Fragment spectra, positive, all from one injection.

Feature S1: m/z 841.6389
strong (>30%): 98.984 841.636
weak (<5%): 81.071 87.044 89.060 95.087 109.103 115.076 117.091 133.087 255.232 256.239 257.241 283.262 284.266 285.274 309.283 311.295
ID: Small ions: 89.060 C4H9O2+, 87.044 C4H7O2+. Retention 385 s.

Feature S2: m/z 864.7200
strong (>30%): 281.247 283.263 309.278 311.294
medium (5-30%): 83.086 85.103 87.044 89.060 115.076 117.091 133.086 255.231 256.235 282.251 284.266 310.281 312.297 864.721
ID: Small ions: 115.076 C6H11O2+, 89.060 C4H9O2+, 87.044 C4H7O2+, 83.086 C6H11+. Possible markers: 89.060 (polyethylene glycol unit). Retention 387 s.

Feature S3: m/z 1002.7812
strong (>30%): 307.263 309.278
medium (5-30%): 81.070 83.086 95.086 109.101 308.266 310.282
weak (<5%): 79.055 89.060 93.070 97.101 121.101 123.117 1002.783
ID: Small ions: 109.101 C8H13+, 95.086 C7H11+, 83.086 C6H11+, 81.070 C6H9+. Retention 389 s.

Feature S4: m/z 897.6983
strong (>30%): 897.699 [C50H98NaO11+ precursor]
medium (5-30%): 98.984
weak (<5%): 87.045 89.060 115.112 [C7H15O+] 117.093 133.088 173.153 [C10H21O2+] 283.263 [C18H35O2+] 284.266 285.269 311.293 [C20H39O2+] 312.297 313.301 314.309 447.354 613.431 [C32H62NaO9+] 641.457
ID: Tentatively CCCCCCCCCCCCCCCCCC(=O)OCCOCCOCCOCCOCCOCCOCCOCCOC(=O)CCCCCCCCCCCCCCC or a related isomer (C50H98O11, [M+Na]+). Confidence 0.53. Retention 391 s.
Possible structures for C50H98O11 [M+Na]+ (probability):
- CCCCCCCCCCCCCCCCCC(=O)OCCOCCOCCOCCOCCOCCOCCOCCOC(=O)CCCCCCCCCCCCCCC: 0.53
- something else: 0.47

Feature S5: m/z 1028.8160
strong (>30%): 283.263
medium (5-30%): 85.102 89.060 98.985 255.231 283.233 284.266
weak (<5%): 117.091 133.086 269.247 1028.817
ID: Small ions: 89.060 C4H9O2+, 85.102 C6H13+. Retention 393 s.

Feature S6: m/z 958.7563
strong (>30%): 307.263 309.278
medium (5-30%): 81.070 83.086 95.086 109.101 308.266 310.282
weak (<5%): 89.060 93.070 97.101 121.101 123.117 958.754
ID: Small ions: 109.101 C8H13+, 95.086 C7H11+, 83.086 C6H11+, 81.070 C6H9+. Retention 393 s.

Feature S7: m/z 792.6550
strong (>30%): 227.200 [C14H27O2+] 255.231 [C16H31O2+] 283.263 [C18H35O2+]
medium (5-30%): 256.235 284.266 311.294 [C20H39O2+] 312.297
weak (<5%): 228.204 792.655 [C44H90NO10+ precursor]
ID: Tentatively CCCCCCCCCCCCCCCCCC(=O)OCCOCCOCCOCCOCCOCCOCCOC(=O)CCCCCCCCCCC or a related isomer (C44H86O10, [M+NH4]+). Class: Glycerolipids. Confidence 0.57. Retention 393 s.
Possible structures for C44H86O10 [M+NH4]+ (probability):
- CCCCCCCCCCCCCCCCCC(=O)OCCOCCOCCOCCOCCOCCOCCOC(=O)CCCCCCCCCCC: 0.57
- something else: 0.43

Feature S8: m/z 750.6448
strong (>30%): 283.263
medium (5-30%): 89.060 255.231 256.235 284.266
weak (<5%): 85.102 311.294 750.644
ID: Small ions: 89.060 C4H9O2+. Candidate ion formulas, none certain: C42H88NO9+ (score 0.49, explains 69%). Retention 395 s.

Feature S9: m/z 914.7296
strong (>30%): 307.263 309.278
medium (5-30%): 81.070 [C6H9+] 83.086 [C6H11+] 95.086 [C7H11+] 109.101 [C8H13+] 308.266 310.282
weak (<5%): 93.070 97.102 [C7H13+] 121.101 914.724 [C50H101NNaO11+ precursor]
ID: Tentative composition C50H101NNaO11+. This ion alone may not settle the call. Confidence 0.90. Retention 401 s.

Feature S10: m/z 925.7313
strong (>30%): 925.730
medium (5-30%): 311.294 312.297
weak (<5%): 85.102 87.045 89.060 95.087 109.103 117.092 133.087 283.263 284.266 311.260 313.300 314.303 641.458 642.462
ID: Small ions: 89.060 C4H9O2+, 87.045 C4H7O2+, 85.102 C6H13+. Possible markers: 89.060 (polyethylene glycol unit). Retention 402 s.

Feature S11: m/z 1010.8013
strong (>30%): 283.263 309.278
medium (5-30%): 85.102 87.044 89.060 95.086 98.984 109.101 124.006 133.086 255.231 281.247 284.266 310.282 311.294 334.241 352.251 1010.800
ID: Small ions: 109.101 C8H13+, 95.086 C7H11+, 89.060 C4H9O2+, 87.044 C4H7O2+, 85.102 C6H13+. Possible markers: 89.060 (polyethylene glycol unit). Retention 403 s.

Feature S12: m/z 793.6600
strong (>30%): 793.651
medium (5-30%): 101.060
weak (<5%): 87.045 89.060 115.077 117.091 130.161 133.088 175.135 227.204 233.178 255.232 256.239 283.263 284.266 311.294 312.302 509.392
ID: Tentative composition C44H90NO10+. The selected precursor is its M+1 isotope peak. Confidence 0.62. Retention 403 s.

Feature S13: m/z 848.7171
strong (>30%): 283.263 [C18H35O2+] 311.294 [C20H39O2+]
medium (5-30%): 284.266 312.297
weak (<5%): 848.717 [C48H98NO10+ precursor]
ID: [M+NH4]+ of C48H94O10; probably CCCCCCCCCCCCCCCCCC(=O)OCCOCCOCCOCCOCCOCCOCCOC(=O)CCCCCCCCCCCCCCC or a near isomer. Class: Glycerolipids. Confidence 0.75. Retention 404 s.
Possible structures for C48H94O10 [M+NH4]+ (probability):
- CCCCCCCCCCCCCCCCCC(=O)OCCOCCOCCOCCOCCOCCOCCOC(=O)CCCCCCCCCCCCCCC: 0.75
- something else: 0.25

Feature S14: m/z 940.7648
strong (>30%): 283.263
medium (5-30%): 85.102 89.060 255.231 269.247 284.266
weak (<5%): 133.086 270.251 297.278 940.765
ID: Small ions: 89.060 C4H9O2+, 85.102 C6H13+. Retention 406 s.

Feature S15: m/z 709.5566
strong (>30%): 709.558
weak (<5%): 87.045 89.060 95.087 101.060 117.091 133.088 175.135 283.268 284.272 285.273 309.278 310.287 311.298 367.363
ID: Small ions: 101.060 C5H9O2+, 95.087 C7H11+, 89.060 C4H9O2+, 87.045 C4H7O2+. Possible markers: 89.060 (polyethylene glycol unit). Retention 406 s.

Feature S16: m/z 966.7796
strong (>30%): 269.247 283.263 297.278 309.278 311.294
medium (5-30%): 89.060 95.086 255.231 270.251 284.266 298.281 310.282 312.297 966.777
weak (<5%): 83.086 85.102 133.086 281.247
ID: Small ions: 95.086 C7H11+, 89.060 C4H9O2+. Retention 407 s.

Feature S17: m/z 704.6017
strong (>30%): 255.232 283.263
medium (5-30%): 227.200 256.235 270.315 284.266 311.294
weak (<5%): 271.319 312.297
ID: Candidate ion formulas, none certain: C40H82NO8+ (score 0.87, explains 73%). Under C40H82NO8+: main product ions: 311.294 C20H39O2+, 283.263 C18H35O2+, 270.315 C18H40N+, 255.232 C16H31O2+, 227.200 C14H27O2+. Retention 407 s.

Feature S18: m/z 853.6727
strong (>30%): 853.673 [C48H94NaO10+ precursor]
medium (5-30%): 87.045 [C4H7O2+] 283.263 [C18H35O2+] 284.266
weak (<5%): 85.102 [C6H13+] 89.060 99.081 115.075 [C6H11O2+] 117.091 [C6H13O2+] 133.086 175.132 [C9H19O3+] 233.174 [C12H25O4+] 255.231 [C16H31O2+] 285.269 311.294 [C20H39O2+] 312.298 569.400 [C30H58NaO8+] 597.431 [C32H62NaO8+]
ID: Tentatively CCCCCCCCCCCCCCCCCC(=O)OCCOCCOCCOCCOCCOCCOCCOC(=O)CCCCCCCCCCCCCCC or a related isomer (C48H94O10, [M+Na]+). Confidence 0.64. Retention 416 s.
Possible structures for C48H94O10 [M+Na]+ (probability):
- CCCCCCCCCCCCCCCCCC(=O)OCCOCCOCCOCCOCCOCCOCCOC(=O)CCCCCCCCCCCCCCC: 0.64
- something else: 0.36

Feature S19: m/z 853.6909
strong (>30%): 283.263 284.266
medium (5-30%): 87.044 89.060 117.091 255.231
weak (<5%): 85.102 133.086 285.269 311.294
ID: Small ions: 89.060 C4H9O2+, 87.044 C4H7O2+. Retention 420 s.

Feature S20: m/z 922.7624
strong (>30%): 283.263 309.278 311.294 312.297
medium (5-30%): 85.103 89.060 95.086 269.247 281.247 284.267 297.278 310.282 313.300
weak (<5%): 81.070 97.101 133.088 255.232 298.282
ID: Small ions: 95.086 C7H11+, 89.060 C4H9O2+. Retention 420 s.

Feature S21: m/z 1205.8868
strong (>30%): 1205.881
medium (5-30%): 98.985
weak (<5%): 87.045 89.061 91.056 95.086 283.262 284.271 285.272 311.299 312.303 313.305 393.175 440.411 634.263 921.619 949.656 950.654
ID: Small ions: 95.086 C7H11+, 89.061 C4H9O2+. Possible markers: 89.061 (polyethylene glycol unit). Retention 421 s.

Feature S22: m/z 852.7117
strong (>30%): 283.263 [C18H35O2+]
medium (5-30%): 89.060 255.231 [C16H31O2+] 269.247 [C17H33O2+] 270.251 284.266 852.711 [C47H98NO11+ precursor]
weak (<5%): 85.102 [C6H13+] 117.091 297.278 311.294
ID: C47H98NO11+; most likely C47H94O11 as [M+NH4]+. No structure assigned. Class: Fatty Acyls. Confidence 0.90. Retention 421 s.
Possible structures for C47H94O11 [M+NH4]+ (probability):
- CCCCCCCCCCCCCCCC(=O)OCCOCCOCCOCCOCCOCCOCCOCCOCCOCCCCCCCCCCCCC: 0.47
- something else: 0.53

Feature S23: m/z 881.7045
strong (>30%): 881.704 [C50H98NaO10+ precursor]
weak (<5%): 87.045 [C4H7O2+] 115.077 117.091 [C6H13O2+] 175.133 [C9H19O3+] 233.178 283.262 [C18H35O2+] 284.266 297.278 [C19H37O2+] 298.282 311.294 [C20H39O2+] 312.297 313.300 597.433 [C32H62NaO8+] 598.436
ID: C50H98NaO10+; most likely C50H98O10 as [M+Na]+. No structure assigned. Confidence 0.73. Retention 428 s.
Possible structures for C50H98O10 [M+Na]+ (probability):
- CCCCCCCCCCCCCCCCCC(=O)OCCOCCOCCOCCOCCOCCOCCOC(=O)CCCCCCCCCCCCCCCCC: 0.45
- CCCCCCCCCCCCCCCCCC(=O)OCC(COCCOCCOCCOCCOCCOC)OC(=O)CCCCCCCCCCCCCCCCC: 0.04
- something else: 0.51

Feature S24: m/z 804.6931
strong (>30%): 283.263 [C18H35O2+] 311.294 [C20H39O2+]
medium (5-30%): 284.266 312.297
weak (<5%): 269.247
ID: [M+NH4]+ of C46H90O9; probably CCCCCCCCCCCCCCCCCC(=O)OCCOCCOCCOCCOCCOCCOC(=O)CCCCCCCCCCCCCCC or a near isomer. Confidence 0.73. Retention 428 s.
Possible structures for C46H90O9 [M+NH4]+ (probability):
- CCCCCCCCCCCCCCCCCC(=O)OCCOCCOCCOCCOCCOCCOC(=O)CCCCCCCCCCCCCCC: 0.73
- something else: 0.27

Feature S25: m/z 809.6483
strong (>30%): 809.647 [C46H90NaO9+ precursor]
medium (5-30%): 283.263 [C18H35O2+]
weak (<5%): 85.102 [C6H13+] 87.045 [C4H7O2+] 89.060 117.091 [C6H13O2+] 255.231 [C16H31O2+] 269.248 [C17H33O2+] 270.251 284.266 285.269 311.294 [C20H39O2+] 312.297 525.375 [C28H54NaO7+] 553.408 [C30H58NaO7+]
ID: Tentatively CCCCCCCCCCCCCCCCCC(=O)OCCOCCOCCOCCOCCOCCOC(=O)CCCCCCCCCCCCCCC or a related isomer (C46H90O9, [M+Na]+). This ion alone may not settle the call. Confidence 0.67. Retention 432 s.

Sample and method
Organism: Homo sapiens
Mass spectrometer: Q Exactive
Study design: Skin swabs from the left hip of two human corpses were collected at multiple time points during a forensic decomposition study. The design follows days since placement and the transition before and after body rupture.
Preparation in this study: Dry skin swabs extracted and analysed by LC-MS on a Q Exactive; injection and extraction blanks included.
Sample: clinical group: post rupture; material: skin swab, left hip (dry swab); time: 16 days since placement
Title: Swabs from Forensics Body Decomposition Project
